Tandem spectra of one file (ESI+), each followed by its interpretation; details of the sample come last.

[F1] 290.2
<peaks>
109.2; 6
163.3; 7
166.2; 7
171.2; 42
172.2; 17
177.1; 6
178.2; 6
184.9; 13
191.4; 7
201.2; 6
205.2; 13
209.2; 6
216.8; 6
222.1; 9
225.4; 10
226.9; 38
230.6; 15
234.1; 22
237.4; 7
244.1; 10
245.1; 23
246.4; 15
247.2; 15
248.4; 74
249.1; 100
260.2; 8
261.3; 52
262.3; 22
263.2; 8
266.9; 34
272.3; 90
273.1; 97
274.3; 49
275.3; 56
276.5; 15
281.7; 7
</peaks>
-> Ion formula probably C14H28NO5+. This spectrum alone may not be enough to confirm it. RT = 1668 s CE 35.

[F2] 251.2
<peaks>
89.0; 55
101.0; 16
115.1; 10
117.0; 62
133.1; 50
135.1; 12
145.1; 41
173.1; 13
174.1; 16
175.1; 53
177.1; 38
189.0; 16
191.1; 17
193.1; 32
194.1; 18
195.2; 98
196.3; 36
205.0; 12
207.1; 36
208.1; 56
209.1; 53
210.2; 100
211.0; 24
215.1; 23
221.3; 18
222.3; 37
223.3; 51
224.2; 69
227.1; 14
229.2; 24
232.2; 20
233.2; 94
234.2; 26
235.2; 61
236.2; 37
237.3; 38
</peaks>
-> Ion formula probably C12H27O5+. This spectrum alone may not be enough to confirm it. RT = 1692 s CE 35.

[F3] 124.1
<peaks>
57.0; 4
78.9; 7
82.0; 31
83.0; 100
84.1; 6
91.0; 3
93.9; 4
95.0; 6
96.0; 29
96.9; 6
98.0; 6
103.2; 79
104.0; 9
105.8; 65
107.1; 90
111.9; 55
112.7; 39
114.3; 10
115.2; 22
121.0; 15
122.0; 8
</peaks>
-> Ion formula probably C6H10N3+. This spectrum alone may not be enough to confirm it. RT = 1694 s CE 35.

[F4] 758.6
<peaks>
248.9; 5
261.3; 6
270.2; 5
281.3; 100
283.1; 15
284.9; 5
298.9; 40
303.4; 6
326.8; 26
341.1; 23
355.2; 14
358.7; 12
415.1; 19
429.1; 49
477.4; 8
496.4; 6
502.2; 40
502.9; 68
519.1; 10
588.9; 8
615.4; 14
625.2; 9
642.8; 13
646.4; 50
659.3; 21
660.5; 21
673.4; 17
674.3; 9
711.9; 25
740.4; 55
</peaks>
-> Ion formula probably C42H81NO8P+. This spectrum alone may not be enough to confirm it. RT = 1713 s CE 35.

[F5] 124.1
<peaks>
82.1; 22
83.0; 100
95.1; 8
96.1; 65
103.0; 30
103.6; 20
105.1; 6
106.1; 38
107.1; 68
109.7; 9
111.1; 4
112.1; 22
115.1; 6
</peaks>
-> Ion formula probably C6H10N3+. This spectrum alone may not be enough to confirm it. RT = 1729 s CE 35.

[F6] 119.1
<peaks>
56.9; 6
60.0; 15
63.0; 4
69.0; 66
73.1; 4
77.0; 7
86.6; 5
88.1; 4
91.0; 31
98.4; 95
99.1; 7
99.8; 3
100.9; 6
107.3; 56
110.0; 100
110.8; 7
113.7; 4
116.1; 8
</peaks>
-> Ion formula probably C6H15O2+. This spectrum alone may not be enough to confirm it. RT = 1753 s CE 35.

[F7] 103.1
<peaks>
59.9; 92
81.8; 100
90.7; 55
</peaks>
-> Ion formula probably C3H7N2O2+. This spectrum alone may not be enough to confirm it. RT = 1755 s CE 35.

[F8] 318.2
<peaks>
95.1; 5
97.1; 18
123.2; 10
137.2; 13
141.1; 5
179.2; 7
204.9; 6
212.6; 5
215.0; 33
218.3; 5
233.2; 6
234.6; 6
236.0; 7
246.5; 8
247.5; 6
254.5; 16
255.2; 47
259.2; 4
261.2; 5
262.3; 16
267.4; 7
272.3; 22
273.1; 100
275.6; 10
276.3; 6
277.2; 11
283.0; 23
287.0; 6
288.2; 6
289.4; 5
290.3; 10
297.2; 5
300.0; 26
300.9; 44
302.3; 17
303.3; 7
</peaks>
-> Ion formula probably C16H32NO5+. This spectrum alone may not be enough to confirm it. RT = 1756 s CE 35.

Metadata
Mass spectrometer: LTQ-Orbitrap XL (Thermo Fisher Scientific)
Sample: a blank or control run
Dataset: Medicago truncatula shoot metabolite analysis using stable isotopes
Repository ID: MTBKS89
